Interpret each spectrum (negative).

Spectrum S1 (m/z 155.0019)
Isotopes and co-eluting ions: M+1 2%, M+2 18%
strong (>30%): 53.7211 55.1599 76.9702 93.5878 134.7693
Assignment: Ion formula probably C3H7O5S-. This scan alone may not settle the call. tR 18.9 min. Energy setting: 77.

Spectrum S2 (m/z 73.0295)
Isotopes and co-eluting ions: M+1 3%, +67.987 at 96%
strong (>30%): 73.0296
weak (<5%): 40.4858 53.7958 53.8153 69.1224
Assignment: Composition C3H5O2-; not identified further. This scan alone may not settle the call. tR 18.9 min. Energy setting: 77.

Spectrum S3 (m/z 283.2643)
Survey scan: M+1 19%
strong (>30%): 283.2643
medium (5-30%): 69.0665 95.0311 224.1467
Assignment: Composition C18H35O2-; not identified further. tR 18.9 min. Energy setting: 77.

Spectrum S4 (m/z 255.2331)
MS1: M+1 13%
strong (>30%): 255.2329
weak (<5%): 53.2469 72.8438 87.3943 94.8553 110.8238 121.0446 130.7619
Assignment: Composition C16H31O2-; not identified further. This scan alone may not settle the call. tR 18.9 min. Energy setting: 77.

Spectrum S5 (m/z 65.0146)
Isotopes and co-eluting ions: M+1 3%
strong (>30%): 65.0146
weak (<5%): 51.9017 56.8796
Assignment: Composition C3HN2-; not identified further. This scan alone may not settle the call. tR 18.9 min. Energy setting: 77.

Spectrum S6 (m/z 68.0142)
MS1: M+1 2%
strong (>30%): 50.0037 [C3N- loss of H2O] 68.0143 [precursor]
medium (5-30%): 59.7972
weak (<5%): 49.9565
Assignment: Likely formula C3H3NO ([M-H]-, ion C3H2NO-). tR 18.9 min. Energy setting: 77.

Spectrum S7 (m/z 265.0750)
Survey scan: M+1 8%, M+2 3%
strong (>30%): 59.0139 [C2H3O2-] 96.9603 [HO4S-]
medium (5-30%): 79.9578 83.0312 85.0292 [C4H5O2-] 108.9416 224.1732 252.8534
Assignment: Composition C10H17O6S-; not identified further. This scan alone may not settle the call. tR 19.0 min. Energy setting: 77.

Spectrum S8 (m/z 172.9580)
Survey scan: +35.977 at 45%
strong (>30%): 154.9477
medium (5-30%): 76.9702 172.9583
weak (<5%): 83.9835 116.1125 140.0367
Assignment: Precursor loses H2O to 154.9477. Formula candidates: C5H2ClN2OS- 0.44. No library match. tR 19.0 min. Energy setting: 77.

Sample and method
Sample origin: Escherichia coli
Instrument: Thermo Orbitrap Exploris 240
Preparation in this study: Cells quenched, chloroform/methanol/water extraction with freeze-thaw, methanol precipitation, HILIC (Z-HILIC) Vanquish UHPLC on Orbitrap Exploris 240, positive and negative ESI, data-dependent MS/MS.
Sample metadata: strain: clinical isolate; time: 2 h; material: bacterial cell pellet; treatment: untreated growth control; timepoint: 2h
Dataset: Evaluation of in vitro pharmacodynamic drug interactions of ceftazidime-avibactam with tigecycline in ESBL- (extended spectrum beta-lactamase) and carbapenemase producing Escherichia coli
